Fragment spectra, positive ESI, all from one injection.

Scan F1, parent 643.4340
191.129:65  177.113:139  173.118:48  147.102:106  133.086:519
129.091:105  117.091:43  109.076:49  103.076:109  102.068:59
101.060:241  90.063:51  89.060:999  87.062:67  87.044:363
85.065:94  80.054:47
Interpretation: Small ions: 147.102 C7H15O3+, 129.091 C7H13O2+, 103.076 C5H11O2+, 101.060 C5H9O2+, 89.060 C4H9O2+, 87.044 C4H7O2+, 85.065 C5H9O+. No formula scored well. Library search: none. Elutes at 9.5 min.

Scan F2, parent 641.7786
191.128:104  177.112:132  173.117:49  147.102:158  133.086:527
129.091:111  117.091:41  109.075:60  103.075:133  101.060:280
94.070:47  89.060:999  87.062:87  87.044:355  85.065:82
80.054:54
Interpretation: Small ions: 147.102 C7H15O3+, 129.091 C7H13O2+, 109.075 C6H9N2+, 103.075 C5H11O2+, 101.060 C5H9O2+, 89.060 C4H9O2+, 87.044 C4H7O2+, 85.065 C5H9O+. No formula scored well. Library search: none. Elutes at 9.5 min.

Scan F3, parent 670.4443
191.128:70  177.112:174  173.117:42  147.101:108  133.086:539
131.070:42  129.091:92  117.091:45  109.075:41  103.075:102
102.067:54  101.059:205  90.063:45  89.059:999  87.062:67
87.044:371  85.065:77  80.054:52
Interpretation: Tentative composition C34H66NNaO8P+. Another ion of the same compound would help confirm this. (p = 0.54). Elutes at 9.5 min.
Peaks: m/z 191.128 C9H19O4+ | m/z 173.117 C9H17O3+ | m/z 147.101 C7H15O3+ | m/z 131.070 C6H11O3+ | m/z 129.091 C7H13O2+ | m/z 117.091 C6H13O2+ | m/z 103.075 C5H11O2+ | m/z 101.059 C5H9O2+ | m/z 87.044 C4H7O2+ | m/z 85.065 C5H9O+

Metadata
Species: Escherichia coli
MS platform: Orbitrap ID-X
Run details: extract: XAD resin; method: Orbitrap ID-X LC-MS/MS
Data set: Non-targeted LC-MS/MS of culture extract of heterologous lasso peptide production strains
